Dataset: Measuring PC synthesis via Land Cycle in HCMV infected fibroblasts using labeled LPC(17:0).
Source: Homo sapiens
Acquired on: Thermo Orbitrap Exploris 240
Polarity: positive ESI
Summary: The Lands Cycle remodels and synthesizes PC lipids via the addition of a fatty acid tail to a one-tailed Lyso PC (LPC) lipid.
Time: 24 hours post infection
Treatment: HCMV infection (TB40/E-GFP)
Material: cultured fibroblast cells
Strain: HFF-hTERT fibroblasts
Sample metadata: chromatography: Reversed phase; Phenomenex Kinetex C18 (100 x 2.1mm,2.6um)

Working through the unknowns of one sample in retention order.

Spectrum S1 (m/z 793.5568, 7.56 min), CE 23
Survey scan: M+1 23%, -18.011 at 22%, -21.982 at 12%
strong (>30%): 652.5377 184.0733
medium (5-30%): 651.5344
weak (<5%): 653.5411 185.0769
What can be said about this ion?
Composition C45H79NO8P+; not identified further. The selected precursor is its M+1 isotope peak.

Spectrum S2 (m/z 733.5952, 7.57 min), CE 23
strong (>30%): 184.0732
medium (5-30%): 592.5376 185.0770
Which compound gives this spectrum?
[M+H]+ of PC O-33:1, C41H82NO7P. The selected precursor is its M+1 isotope peak. Confidence 0.92. The spectrum may be mixed.

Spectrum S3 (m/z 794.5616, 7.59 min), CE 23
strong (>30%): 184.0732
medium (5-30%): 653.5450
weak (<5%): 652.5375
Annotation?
Ion formula probably C45H79NO8P+. The selected precursor is its M+2 isotope peak. Confidence 0.66. The spectrum may be mixed.

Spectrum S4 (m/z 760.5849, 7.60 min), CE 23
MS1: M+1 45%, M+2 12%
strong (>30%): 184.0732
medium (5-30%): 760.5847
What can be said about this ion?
[M+H]+ of PC 34:1, C42H82NO8P. A better scan would help confirm this. Confidence 0.90.
Peak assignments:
- 184.0732: C5H15NO4P+
- 760.5847: C42H83NO8P+ precursor

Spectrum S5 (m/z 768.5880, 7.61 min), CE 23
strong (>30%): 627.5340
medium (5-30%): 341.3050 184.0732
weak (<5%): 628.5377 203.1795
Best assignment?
Ion formula probably C44H83NO7P+. Class: Glycerophospholipids. A better scan would help confirm this. Confidence 0.90. The spectrum may be mixed.
Peak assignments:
- 184.0732: C5H15NO4P+
- 341.3050: C21H41O3+
- 627.5340: C41H71O4+ loss of C3H12NO3P

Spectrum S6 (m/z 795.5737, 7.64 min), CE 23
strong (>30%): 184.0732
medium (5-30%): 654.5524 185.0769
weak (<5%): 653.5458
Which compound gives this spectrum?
Composition C45H81NO8P+; not identified further. Class: Glycerophospholipids. The selected precursor is its M+1 isotope peak. Confidence 0.96. The spectrum may be mixed.

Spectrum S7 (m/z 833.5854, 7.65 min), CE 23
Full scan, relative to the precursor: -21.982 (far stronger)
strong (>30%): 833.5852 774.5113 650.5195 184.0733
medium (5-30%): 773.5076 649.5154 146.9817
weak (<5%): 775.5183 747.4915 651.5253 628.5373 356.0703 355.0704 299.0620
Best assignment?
Ion formula probably C46H84NNaO8P+. Class: Glycerophospholipids. The selected precursor is its M+1 isotope peak. Confidence 0.79.

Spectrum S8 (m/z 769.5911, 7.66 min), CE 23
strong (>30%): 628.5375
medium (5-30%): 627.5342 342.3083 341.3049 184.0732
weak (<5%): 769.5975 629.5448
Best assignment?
Ion formula probably C44H83NO7P+. The selected precursor is its M+1 isotope peak. The spectrum may be mixed.

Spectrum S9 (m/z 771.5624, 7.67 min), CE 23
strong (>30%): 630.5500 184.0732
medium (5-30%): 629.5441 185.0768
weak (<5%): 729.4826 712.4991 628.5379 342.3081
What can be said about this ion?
Ion formula probably C42H80N2O8P+. Confidence 0.79. The spectrum may be mixed.
Peak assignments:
- 184.0732: C5H15NO4P+

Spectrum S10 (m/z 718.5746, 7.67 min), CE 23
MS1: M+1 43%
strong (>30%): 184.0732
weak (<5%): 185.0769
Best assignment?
Ion C40H81NO7P+, likely [M+H]+ of C40H80NO7P; structure open. Class: Glycerophospholipids. Confidence 0.98.
Peak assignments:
- 184.0732: C5H15NO4P+

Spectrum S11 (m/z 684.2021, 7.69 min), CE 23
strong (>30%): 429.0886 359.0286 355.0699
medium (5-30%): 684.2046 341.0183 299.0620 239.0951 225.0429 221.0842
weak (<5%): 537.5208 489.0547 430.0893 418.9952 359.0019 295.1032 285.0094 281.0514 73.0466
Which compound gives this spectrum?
Likely siloxane background ion. Confidence 0.95.

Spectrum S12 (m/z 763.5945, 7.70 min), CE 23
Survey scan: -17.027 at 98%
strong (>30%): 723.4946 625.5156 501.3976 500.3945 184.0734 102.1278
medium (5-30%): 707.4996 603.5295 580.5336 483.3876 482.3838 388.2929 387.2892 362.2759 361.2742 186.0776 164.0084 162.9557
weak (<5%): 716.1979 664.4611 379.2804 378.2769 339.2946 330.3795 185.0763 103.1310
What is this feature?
Ion formula probably C41H84N2O8P+. This ion alone may not settle the call.

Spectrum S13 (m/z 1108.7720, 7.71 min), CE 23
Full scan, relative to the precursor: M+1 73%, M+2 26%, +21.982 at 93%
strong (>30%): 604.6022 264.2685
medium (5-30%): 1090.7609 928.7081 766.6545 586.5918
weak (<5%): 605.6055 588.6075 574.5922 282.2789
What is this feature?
Composition C58H110NO18+; not identified further. Some main peaks are unassigned, so the spectrum may be mixed.

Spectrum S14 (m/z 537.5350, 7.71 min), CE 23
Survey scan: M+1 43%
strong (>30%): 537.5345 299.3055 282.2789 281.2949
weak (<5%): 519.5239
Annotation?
Tentatively N-[2-(hexadecanoylamino)ethyl]hexadecanamide, CCCCCCCCCCCCCCCC(=O)NCCNC(=O)CCCCCCCCCCCCCCC or a related isomer (C34H68N2O2, [M+H]+). Class: Fatty Acyls. Confidence 0.51.
Possible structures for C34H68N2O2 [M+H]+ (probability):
- N-[2-(hexadecanoylamino)ethyl]hexadecanamide, CCCCCCCCCCCCCCCC(=O)NCCNC(=O)CCCCCCCCCCCCCCC, p=38%
- 2-hexyl-N-[2-(2-hexyldecanoylamino)ethyl]decanamide, CCCCCCCCC(CCCCCC)C(=O)NCCNC(=O)C(CCCCCC)CCCCCCCC, p=3%
- something else, p=59%
Peak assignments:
- 281.2949: C18H37N2+
- 282.2789: C18H36NO+
- 299.3055: C18H39N2O+
- 519.5239: C34H67N2O+ loss of H2O
- 537.5345: C34H69N2O2+ precursor

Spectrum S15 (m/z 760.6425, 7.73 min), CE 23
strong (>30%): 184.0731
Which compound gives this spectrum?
[M+H]+ of SM 38:1;O2, C43H87N2O6P. The selected precursor is its M+1 isotope peak. Confidence 0.93. The spectrum may be mixed.

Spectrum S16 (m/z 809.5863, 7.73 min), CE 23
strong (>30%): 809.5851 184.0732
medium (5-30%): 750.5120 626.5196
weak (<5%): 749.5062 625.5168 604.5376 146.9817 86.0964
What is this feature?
Ion formula probably C44H84NNaO8P+. Class: Glycerophospholipids. The selected precursor is its M+1 isotope peak. Confidence 0.75. The spectrum may be mixed.
